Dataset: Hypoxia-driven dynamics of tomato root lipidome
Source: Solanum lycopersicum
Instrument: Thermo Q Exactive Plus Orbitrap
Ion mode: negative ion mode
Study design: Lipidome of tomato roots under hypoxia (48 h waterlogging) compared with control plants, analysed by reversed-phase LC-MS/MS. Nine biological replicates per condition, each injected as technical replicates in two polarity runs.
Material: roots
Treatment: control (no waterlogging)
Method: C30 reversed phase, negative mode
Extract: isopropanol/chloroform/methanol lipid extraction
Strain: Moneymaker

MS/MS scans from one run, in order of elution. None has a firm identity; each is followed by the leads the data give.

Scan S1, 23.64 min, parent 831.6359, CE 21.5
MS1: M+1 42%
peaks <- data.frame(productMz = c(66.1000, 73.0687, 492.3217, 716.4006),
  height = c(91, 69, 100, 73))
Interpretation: Tentative composition C50H87O9-. This scan alone may not settle the call. Much of the strong signal is not assigned to this ion.

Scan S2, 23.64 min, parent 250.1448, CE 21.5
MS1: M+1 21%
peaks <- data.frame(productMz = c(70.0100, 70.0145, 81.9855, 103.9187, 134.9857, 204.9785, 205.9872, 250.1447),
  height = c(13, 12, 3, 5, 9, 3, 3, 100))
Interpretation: Reads as inorganic or metal-containing ion. This scan alone may not settle the call.

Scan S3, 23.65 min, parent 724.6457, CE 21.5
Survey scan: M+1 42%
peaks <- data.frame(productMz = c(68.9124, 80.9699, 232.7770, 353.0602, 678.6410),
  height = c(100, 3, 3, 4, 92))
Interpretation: Tentative composition C44H86NO6-. Much of the strong signal is not assigned to this ion.

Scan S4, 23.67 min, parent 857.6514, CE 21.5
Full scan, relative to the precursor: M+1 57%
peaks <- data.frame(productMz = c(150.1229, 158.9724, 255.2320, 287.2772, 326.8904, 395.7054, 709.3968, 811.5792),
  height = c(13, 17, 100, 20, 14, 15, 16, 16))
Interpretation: Tentatively 16:0-Glc-Stigmasterol, CCCCCCCCCCCCCCCC(=O)OCC1OC(OC2CCC3(C)C(=CCC4C3CCC3(C)C(C(C)C=CC(CC)C(C)C)CCC43)C2)C(O)C(O)C1O or a related isomer (C51H88O7, [M+HCOO]-).

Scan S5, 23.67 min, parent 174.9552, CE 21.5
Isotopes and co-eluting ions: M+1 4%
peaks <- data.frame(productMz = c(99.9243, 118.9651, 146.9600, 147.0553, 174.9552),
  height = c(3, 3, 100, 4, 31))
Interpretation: Reads as inorganic or metal-containing ion.

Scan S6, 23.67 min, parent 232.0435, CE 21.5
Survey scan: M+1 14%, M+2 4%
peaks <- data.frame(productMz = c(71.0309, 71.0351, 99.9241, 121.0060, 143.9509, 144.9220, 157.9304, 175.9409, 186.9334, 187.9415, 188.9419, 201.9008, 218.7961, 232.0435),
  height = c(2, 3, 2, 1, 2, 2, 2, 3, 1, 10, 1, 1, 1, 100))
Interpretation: Reads as inorganic or metal-containing ion.

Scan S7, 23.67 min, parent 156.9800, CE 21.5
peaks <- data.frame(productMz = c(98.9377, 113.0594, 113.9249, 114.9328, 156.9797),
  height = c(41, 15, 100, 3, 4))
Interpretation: Reads as inorganic or metal-containing ion.

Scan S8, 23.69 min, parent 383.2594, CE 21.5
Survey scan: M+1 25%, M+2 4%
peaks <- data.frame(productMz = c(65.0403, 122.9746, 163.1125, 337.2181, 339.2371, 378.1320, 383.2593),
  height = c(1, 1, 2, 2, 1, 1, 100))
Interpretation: Tentative composition C25H35O3-.
Peak assignments: 65.0403 C5H5-; 163.1125 C11H15O-; 337.2181 C23H29O2- (C2H6O lost); 383.2593 precursor
Possible structures for C25H36O3 [M-H]- (probability): CCOC(c1cc(C)cc(C(C)(C)C)c1O)c1cc(C)cc(C(C)(C)C)c1O (12%); something else (88%)

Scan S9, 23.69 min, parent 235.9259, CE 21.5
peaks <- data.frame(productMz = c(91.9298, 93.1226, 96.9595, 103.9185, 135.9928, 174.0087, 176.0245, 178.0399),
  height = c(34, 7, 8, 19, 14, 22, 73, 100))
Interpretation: Reads as inorganic or metal-containing ion. This scan alone may not settle the call. The spectrum may be mixed.

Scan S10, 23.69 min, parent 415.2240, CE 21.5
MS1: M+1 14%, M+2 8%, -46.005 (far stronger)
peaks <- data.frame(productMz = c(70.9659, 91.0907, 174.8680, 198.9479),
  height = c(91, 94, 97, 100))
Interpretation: Tentative composition C23H31N2O5-. This scan alone may not settle the call. Much of the strong signal is not assigned to this ion.

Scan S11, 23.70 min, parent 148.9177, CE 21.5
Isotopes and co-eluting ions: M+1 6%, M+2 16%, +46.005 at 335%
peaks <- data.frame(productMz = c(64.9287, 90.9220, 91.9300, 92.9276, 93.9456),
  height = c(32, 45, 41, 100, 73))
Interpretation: Reads as inorganic or metal-containing ion.

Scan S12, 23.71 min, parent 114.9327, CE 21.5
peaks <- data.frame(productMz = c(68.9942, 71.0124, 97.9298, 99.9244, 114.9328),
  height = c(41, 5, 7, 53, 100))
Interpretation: Reads as inorganic or metal-containing ion. This scan alone may not settle the call. The spectrum may be mixed.

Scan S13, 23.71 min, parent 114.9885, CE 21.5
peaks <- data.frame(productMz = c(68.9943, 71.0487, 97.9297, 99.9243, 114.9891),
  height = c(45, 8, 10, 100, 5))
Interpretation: Reads as inorganic or metal-containing ion. This scan alone may not settle the call. The spectrum may be mixed.

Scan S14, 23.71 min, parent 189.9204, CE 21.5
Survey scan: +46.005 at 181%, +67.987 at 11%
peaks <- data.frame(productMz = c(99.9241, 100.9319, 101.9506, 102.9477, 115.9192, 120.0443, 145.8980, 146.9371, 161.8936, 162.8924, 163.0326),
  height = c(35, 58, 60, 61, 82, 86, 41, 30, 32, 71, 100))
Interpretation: Reads as inorganic or metal-containing ion. This scan alone may not settle the call.

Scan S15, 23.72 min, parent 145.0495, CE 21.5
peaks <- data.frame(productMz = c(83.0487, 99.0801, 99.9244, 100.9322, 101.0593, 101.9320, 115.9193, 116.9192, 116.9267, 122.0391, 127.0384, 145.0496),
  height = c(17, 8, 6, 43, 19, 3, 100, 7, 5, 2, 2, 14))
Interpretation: Reads as inorganic or metal-containing ion. The spectrum may be mixed.

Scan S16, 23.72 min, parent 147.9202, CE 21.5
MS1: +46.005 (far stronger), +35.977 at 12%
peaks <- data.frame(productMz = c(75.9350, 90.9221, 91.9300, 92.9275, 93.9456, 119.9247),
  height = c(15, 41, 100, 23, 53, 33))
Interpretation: Reads as inorganic or metal-containing ion.
